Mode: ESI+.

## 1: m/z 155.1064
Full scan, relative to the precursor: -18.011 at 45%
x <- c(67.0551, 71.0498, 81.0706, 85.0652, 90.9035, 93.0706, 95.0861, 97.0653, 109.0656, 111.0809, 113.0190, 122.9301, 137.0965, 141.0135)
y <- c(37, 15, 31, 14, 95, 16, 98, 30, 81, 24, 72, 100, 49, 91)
Precursor loses H2O to 137.0965, C2H6O to 109.0656, C2H4O2 to 95.0861. Ion C9H15O2+, likely [M+H]+ of C9H14O2; structure open. Eluted at 476 s. CE 30.

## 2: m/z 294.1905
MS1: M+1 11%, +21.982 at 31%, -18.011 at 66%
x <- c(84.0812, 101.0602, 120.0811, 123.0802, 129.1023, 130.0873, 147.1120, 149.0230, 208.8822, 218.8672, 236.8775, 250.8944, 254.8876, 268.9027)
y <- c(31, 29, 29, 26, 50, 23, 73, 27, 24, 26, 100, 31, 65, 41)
Reads as inorganic or metal-containing ion. This scan alone may not settle the call. Eluted at 471 s. CE 30.

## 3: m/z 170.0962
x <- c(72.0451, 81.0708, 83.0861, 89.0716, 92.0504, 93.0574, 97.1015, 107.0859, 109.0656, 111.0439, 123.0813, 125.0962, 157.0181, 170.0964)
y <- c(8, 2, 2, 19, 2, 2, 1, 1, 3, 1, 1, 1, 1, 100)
Precursor loses C6H6 to 92.0504. Fragments: 92.0504 C6H6N+, 81.0708 C6H9+. Composition C12H12N+; not identified further. Eluted at 475 s. CE 30.

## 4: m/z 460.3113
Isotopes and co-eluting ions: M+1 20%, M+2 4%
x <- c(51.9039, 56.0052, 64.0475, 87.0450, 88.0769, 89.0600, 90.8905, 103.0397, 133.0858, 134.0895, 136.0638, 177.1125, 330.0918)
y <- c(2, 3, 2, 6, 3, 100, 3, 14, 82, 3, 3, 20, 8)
[M+NH4]+ of C20H42O10; best candidate, uncertain: PEG-10EO, CCOCCOCCOCCOCCOCCOCCOCCOCCOCCO. Class: Organooxygen compounds. Eluted at 473 s. CE 30.
Structure candidates for C20H42O10 [M+NH4]+, most likely first: PEG-10EO, CCOCCOCCOCCOCCOCCOCCOCCOCCOCCO 52% | other 48%

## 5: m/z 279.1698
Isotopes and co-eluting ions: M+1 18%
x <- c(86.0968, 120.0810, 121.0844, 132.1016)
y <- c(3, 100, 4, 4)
[M+H]+ of C15H22N2O3; a weak lead is H-Phe-Leu-OH, CC(C)CC(NC(=O)C(N)Cc1ccccc1)C(=O)O or something close to it. Class: Carboxylic acids and derivatives. Eluted at 473 s. CE 30.

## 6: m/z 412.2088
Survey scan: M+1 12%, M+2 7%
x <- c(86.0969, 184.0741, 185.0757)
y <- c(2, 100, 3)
Tentatively the lipid LPC 9:1;O (C17H34NO8P, [M+H]+). Eluted at 474 s. CE 30.

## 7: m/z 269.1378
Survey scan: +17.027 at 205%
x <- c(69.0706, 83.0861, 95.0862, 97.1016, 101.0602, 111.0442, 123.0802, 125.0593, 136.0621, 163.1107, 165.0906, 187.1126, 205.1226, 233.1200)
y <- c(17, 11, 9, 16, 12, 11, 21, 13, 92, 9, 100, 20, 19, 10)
Precursor loses CH2O2 + H2O to 205.1226, C6H10O4 to 123.0802. Ion formula probably C14H21O5+. Another ion of the same compound would help confirm this. Eluted at 476 s. CE 30.

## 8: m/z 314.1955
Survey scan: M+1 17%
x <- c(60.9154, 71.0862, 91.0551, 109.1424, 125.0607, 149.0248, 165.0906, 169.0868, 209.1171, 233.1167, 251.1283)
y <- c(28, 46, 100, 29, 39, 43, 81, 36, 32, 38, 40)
Ion formula probably C16H28NO5+. Eluted at 475 s. CE 30.
Structure candidates for C16H24O5 [M+NH4]+, most likely first: c1cc2cc(c1)COCCOCCOCCOCCOC2 14% | COC(CC1OC1C(O)C(C)OCc1ccccc1)OC 4% | other 82%

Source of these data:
Organism: Homo sapiens
Acquired on: Agilent 6545 QTOF
Preparation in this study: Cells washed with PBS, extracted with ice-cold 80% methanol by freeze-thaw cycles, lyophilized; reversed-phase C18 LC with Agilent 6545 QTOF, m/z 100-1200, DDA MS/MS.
Extract: 80% methanol
Material: breast cancer cells
Genotype: control (empty vector)
Strain: MDA-MB-231
This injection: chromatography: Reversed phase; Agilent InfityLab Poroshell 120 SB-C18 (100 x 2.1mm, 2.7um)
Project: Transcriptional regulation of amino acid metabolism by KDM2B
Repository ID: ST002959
